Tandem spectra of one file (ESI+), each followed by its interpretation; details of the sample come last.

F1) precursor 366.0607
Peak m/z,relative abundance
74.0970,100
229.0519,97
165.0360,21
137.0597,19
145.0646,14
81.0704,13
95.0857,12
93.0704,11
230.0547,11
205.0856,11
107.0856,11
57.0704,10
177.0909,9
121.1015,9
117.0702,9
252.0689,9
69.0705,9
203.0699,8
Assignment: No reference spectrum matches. Formula: undetermined. Small ions: 117.0702 C9H9+, 107.0856 C8H11+, 95.0857 C7H11+, 93.0704 C7H9+, 81.0704 C6H9+, 74.0970 C4H12N+, 69.0705 C5H9+, 57.0704 C4H9+. RT = 7.9 min

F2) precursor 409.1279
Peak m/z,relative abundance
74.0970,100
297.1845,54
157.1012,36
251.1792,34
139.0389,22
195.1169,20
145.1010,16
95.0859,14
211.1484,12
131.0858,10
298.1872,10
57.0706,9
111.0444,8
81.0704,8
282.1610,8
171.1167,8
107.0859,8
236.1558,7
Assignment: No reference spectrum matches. Formula: undetermined. Small ions: 171.1167 C13H15+, 157.1012 C12H13+, 139.0389 C7H7O3+, 111.0444 C6H7O2+, 107.0859 C8H11+, 95.0859 C7H11+, 81.0704 C6H9+, 74.0970 C4H12N+. RT = 7.9 min

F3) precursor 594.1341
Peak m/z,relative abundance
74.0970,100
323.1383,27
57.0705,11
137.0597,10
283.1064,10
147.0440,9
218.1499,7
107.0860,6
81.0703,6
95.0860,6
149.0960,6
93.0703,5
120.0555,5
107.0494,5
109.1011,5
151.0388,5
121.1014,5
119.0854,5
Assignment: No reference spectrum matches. Formula: undetermined. Small ions: 120.0555 C6H6N3+, 109.1011 C8H13+, 107.0860 C8H11+, 107.0494 C7H7O+, 95.0860 C7H11+, 93.0703 C7H9+, 81.0703 C6H9+, 74.0970 C4H12N+, 57.0705 C4H9+. RT = 7.9 min

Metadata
Source given for the study: environmental samples
Acquired on: Q Exactive HF
Preparation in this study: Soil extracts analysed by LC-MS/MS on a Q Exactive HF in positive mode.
Method: positive mode LC-MS/MS, Q Exactive HF
Setting: forest
Material: forest soil
Project: Tuebingen Forest Soil Meta-Metabolome
